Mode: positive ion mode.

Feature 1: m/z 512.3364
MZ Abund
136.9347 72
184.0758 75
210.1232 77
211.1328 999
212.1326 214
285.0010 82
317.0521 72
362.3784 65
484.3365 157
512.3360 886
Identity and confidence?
Precursor loses CO to 484.3365. Best ion formula, uncertain: C29H47NNaO5+. This ion alone may not settle the call. Confidence 0.89. tR 5.6 min.

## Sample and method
Source: Mus musculus
Acquired on: impact
Method: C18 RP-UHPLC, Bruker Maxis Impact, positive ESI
Extract: methanol-water (1:1)
Material: caecum tissue
Health: colorectal cancer
Project: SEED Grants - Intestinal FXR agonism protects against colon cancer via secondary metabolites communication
